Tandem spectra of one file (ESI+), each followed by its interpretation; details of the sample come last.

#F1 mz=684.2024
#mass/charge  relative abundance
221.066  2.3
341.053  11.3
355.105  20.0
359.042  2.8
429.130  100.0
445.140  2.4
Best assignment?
Reads as siloxane background ion. This scan alone may not settle the call. Estimated probability 0.93. tR 11.7 min.

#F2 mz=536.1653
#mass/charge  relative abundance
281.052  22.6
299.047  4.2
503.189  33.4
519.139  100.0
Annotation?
Reads as siloxane background ion. This scan alone may not settle the call. Estimated probability 0.93. tR 11.2 min.

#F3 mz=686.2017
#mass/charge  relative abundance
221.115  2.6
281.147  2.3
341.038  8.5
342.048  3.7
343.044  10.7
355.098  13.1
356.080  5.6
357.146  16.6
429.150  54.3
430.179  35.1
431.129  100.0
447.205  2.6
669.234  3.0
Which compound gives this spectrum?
Reads as siloxane background ion. This scan alone may not settle the call. Estimated probability 0.93. tR 11.8 min.

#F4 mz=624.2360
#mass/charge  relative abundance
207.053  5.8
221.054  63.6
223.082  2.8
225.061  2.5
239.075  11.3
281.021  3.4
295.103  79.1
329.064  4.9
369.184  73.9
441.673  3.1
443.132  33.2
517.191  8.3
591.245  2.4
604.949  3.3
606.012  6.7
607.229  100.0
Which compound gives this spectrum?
Reads as siloxane background ion. This scan alone may not settle the call. Estimated probability 0.93. tR 11.2 min.

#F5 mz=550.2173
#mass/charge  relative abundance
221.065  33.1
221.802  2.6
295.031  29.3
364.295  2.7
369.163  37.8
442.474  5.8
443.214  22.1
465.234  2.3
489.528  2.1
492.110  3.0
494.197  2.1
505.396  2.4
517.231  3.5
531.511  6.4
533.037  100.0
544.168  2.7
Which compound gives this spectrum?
Reads as siloxane background ion. This scan alone may not settle the call. Estimated probability 0.93. tR 13.3 min.

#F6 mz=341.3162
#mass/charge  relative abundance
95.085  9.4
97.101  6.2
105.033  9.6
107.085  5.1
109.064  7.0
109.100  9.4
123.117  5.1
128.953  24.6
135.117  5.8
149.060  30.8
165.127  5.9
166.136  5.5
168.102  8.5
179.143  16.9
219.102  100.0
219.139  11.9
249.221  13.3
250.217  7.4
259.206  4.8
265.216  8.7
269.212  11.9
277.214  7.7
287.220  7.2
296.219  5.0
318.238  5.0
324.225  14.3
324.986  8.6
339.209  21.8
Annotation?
Tentative composition C20H41N2O2+. This scan alone may not settle the call. tR 11.8 min.

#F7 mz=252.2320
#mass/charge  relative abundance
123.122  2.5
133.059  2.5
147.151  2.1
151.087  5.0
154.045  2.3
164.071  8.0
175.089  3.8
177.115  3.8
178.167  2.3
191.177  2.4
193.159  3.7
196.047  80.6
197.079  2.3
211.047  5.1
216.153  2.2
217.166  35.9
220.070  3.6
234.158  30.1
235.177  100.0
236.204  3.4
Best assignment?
The ion is C16H30NO+. Another ion of the same compound would help confirm this. Much of the strong signal is not assigned to this ion. tR 12.2 min.

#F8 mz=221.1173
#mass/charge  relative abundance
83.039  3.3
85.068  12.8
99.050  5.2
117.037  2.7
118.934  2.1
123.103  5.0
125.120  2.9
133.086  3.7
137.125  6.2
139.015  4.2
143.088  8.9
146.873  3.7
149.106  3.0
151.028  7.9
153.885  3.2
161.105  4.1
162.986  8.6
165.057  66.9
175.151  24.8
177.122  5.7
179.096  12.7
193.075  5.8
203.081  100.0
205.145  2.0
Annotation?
The ion is C13H17O3+. This scan alone may not settle the call. Much of the strong signal is not assigned to this ion. tR 11.1 min.

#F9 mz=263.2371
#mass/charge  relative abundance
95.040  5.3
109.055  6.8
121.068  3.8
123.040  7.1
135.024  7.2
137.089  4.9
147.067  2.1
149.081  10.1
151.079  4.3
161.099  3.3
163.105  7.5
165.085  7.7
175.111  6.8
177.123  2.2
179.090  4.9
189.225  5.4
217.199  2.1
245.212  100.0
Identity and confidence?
The ion is C18H31O+. This scan alone may not settle the call. Much of the strong signal is not assigned to this ion. tR 11.4 min.

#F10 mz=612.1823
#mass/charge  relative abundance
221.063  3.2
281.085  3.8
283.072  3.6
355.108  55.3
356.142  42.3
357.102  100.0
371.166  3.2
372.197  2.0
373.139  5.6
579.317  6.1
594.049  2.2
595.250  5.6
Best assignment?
Reads as siloxane background ion. This scan alone may not settle the call. Estimated probability 0.81. tR 11.8 min.

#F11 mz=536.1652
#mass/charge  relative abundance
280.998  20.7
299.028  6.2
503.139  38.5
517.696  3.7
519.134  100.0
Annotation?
Reads as siloxane background ion. This scan alone may not settle the call. Estimated probability 0.93. tR 12.5 min.

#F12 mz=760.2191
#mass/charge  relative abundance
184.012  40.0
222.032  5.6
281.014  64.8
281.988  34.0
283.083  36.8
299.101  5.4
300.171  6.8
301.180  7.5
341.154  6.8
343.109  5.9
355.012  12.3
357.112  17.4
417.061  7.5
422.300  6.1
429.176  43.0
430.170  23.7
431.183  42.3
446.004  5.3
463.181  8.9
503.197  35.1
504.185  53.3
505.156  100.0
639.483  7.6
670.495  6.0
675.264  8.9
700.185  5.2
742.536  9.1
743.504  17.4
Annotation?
Reads as siloxane background ion. This scan alone may not settle the call. Estimated probability 0.93. tR 13.3 min.

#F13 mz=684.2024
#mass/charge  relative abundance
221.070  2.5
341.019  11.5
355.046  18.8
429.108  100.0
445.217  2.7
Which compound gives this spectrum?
Reads as siloxane background ion. This scan alone may not settle the call. Estimated probability 0.93. tR 12.8 min.

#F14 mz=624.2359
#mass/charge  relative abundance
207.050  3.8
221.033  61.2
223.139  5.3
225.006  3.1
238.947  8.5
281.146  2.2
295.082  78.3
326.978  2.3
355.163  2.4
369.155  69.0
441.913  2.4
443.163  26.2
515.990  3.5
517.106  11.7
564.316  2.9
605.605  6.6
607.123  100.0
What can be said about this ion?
Reads as siloxane background ion. This scan alone may not settle the call. Estimated probability 0.93. tR 12.4 min.

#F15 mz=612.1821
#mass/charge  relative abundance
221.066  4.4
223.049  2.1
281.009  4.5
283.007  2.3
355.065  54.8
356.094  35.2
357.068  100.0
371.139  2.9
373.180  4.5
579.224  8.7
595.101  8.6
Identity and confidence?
Reads as siloxane background ion. This scan alone may not settle the call. Estimated probability 0.93. tR 12.9 min.

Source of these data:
Organism or sample type: Homo sapiens
MS platform: LTQ Orbitrap Velos
Material: Calu-3 2B4 cells
Method: lipidomics, positive mode
Treatment: mock infection
Time: 3 hours
Data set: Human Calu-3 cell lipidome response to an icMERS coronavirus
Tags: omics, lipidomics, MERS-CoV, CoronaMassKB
